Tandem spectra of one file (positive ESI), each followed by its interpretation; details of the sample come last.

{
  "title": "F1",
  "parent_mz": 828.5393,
  "data": [[95.0959,62],[102.0637,60],[109.1021,78,"C8H13+"],[113.0831,45],[123.0838,63],[177.1149,60],[180.9925,66],[184.0741,999,"C5H15NO4P+"],[185.0733,94],[203.0673,52],[233.9267,49],[253.0955,65],[281.0907,52],[311.1507,53,"C16H23O6+"],[312.7725,50],[313.1634,47],[315.1937,52,"C13H32O6P+"],[345.1012,68],[361.0527,55],[377.1210,47],[379.1364,47],[383.1250,47],[413.1717,44],[419.2411,52],[437.2009,71],[456.1944,44],[481.2717,45,"C26H42O6P+"],[497.3764,66,"C29H54O4P+"],[581.3100,45,"C27H50O11P+"],[653.4737,50,"C41H66O4P+"],[671.6309,53],[729.9874,49],[783.4799,57],[812.7078,58],[825.6664,71],[828.5273,105]]
}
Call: Ion formula probably C44H79NO11P+. Class: Glycerophospholipids. RT = 11.3 min.
Possible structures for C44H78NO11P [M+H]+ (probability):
CCCCCC=CCC1C(=CC2OC2CCCC(=O)OC(COC(=O)CCCCCCCCCCCCCCC)COP(=O)([O-])OCC[N+](C)(C)C)C(=O)CC1O, p=30%
something else, p=70%

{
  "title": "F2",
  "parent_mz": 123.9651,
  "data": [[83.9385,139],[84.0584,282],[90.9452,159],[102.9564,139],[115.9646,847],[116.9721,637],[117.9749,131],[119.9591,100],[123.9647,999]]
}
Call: Reads as inorganic or metal-containing ion. RT = 11.3 min

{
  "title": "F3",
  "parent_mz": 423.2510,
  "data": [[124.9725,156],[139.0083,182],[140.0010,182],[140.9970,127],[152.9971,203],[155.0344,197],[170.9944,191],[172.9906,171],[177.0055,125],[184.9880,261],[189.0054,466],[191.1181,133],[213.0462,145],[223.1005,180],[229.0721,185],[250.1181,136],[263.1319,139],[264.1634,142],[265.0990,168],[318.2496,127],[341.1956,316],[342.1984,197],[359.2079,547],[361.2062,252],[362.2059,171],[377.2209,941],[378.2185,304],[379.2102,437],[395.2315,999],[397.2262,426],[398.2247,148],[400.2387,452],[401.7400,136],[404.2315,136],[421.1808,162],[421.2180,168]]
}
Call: No confident match or formula. RT = 11.7 min

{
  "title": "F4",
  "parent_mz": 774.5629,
  "data": [[85.0280,47,"C4H5O2+"],[86.1026,39],[125.0008,92,"C2H6O4P+"],[129.0721,52],[169.0711,40,"C5H13O6+"],[184.0730,999,"C9H12O4+•"],[185.0841,54],[199.9712,46],[212.9977,48],[232.0872,49],[238.1661,55,"C10H24NO5+"],[239.0931,72,"C12H15O5+"],[254.8900,40],[262.0618,44],[267.9452,47],[279.1634,65],[289.0775,47],[297.0780,42],[311.1472,49],[337.6620,38],[351.1892,55],[398.2011,46],[433.3502,38],[477.3415,40],[499.7754,42],[619.3890,45],[637.4302,39],[656.6625,59],[678.3808,39],[693.9922,205],[736.0178,51],[756.5484,175],[757.5421,62,"C42H78O9P+ (NH3 lost)"],[759.5578,48],[772.5532,130],[774.5565,98]]
}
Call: Ion formula probably C42H81NO9P+. Class: Glycerophospholipids. RT = 11.9 min

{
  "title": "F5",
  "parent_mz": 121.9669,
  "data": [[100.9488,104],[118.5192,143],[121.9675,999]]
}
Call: Reads as inorganic or metal-containing ion. A better scan would help confirm this. RT = 11.9 min

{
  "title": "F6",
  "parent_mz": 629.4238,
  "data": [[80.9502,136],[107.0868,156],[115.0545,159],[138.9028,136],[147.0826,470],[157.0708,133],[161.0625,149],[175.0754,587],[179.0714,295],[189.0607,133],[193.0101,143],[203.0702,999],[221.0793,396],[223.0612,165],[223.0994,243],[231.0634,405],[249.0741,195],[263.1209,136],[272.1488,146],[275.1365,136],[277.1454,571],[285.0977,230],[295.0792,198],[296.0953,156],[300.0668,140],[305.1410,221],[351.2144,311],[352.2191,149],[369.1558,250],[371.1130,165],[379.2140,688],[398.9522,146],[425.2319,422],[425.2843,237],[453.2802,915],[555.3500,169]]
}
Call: Small ions: 115.0545 C9H7+, 107.0868 C8H11+. RT = 11.9 min

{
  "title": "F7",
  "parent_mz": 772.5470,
  "data": [[125.0003,70,"C2H6O4P+"],[179.0021,22],[184.0737,999,"C5H15NO4P+"],[185.0767,68],[416.9778,22],[693.9904,64],[736.0428,22],[756.5537,107],[757.5439,50],[769.0632,21],[770.6755,34],[772.5503,317,"precursor"]]
}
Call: Probably PC 34:3;O, C42H78NO9P, as [M+H]+. RT = 12.0 min

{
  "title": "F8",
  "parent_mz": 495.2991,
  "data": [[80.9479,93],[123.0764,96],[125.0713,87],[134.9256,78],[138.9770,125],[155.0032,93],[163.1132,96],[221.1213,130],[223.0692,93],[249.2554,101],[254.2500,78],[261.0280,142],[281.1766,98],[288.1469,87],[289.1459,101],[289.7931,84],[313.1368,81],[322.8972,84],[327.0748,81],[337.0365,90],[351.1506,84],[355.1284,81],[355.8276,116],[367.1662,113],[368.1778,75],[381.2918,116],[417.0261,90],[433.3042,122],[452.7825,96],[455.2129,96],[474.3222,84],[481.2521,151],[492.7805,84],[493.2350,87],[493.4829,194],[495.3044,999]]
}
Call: Ion formula probably C29H45NaO3P+. This ion alone may not settle the call. RT = 12.0 min

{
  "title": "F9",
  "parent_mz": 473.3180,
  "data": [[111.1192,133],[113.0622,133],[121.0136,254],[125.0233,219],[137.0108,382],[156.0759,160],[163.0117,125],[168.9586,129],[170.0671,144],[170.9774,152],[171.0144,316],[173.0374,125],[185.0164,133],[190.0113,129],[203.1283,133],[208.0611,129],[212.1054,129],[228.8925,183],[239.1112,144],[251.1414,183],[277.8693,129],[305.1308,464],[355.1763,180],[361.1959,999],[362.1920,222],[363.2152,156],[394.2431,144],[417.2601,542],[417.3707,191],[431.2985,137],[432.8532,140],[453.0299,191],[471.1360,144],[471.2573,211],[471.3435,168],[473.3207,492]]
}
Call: Ion formula C29H46O3P+; adduct and structure open. A better scan would help confirm this. Much of the strong signal is not assigned to this ion. RT = 12.0 min

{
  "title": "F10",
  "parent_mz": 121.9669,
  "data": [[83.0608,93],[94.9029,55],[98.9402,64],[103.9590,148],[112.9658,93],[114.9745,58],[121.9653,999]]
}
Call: Reads as inorganic or metal-containing ion. RT = 12.1 min

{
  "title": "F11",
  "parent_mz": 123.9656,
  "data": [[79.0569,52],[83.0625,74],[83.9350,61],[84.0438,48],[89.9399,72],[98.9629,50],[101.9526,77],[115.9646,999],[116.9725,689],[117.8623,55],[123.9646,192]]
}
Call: Reads as inorganic or metal-containing ion. RT = 12.1 min

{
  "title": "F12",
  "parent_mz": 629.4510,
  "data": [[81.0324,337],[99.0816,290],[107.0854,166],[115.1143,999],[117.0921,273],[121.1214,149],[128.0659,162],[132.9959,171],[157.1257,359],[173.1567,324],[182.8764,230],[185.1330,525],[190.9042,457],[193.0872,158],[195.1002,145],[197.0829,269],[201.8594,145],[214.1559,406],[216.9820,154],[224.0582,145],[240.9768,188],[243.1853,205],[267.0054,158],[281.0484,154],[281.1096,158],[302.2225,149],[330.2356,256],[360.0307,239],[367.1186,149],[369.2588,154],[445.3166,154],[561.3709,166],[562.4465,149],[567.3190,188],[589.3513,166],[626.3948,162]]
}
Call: Small ions: 117.0921 C6H13O2+, 107.0854 C8H11+, 99.0816 C6H11O+. RT = 12.7 min

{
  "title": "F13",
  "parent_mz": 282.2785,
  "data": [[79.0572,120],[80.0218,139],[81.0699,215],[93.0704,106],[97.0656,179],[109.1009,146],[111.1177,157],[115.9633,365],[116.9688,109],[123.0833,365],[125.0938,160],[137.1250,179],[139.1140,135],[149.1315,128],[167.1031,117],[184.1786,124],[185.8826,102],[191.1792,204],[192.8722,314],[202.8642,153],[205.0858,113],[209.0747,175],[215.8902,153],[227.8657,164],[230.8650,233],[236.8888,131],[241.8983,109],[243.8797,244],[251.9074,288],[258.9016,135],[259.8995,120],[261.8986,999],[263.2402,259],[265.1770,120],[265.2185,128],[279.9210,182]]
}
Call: Small ions: 111.1177 C8H15+, 109.1009 C8H13+, 97.0656 C6H9O+, 81.0699 C6H9+. RT = 12.8 min

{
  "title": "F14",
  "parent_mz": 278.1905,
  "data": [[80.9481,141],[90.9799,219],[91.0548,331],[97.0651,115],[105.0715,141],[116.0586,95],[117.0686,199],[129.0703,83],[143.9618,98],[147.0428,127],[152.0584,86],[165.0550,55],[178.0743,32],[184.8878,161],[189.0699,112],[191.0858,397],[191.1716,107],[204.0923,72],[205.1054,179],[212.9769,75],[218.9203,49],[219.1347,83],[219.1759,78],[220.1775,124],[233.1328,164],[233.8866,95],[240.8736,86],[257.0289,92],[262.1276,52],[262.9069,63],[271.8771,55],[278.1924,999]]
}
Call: Ion formula C20H24N+; adduct and structure open. RT = 13.1 min

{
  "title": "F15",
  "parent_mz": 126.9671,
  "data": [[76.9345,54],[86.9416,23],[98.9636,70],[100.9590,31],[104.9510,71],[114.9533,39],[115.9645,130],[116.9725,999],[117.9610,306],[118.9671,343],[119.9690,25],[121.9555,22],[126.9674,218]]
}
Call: Reads as inorganic or metal-containing ion. RT = 13.2 min

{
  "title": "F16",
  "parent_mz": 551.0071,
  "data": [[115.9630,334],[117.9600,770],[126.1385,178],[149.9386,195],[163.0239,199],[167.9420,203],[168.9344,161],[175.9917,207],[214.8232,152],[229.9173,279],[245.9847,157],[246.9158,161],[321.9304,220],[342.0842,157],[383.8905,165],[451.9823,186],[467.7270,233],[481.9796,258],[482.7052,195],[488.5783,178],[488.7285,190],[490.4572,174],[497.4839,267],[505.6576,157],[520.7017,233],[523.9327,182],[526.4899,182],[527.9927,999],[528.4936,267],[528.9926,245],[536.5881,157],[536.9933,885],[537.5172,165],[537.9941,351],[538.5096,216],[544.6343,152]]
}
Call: Reads as inorganic or metal-containing ion. RT = 13.3 min

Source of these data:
Sample origin: Mus musculus
MS platform: maXis 4G
Preparation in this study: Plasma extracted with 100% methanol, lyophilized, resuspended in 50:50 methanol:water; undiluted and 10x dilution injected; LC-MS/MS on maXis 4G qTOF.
Setting: germ-free
Extract: methanol
Material: peripheral blood plasma
Dose: undiluted
Data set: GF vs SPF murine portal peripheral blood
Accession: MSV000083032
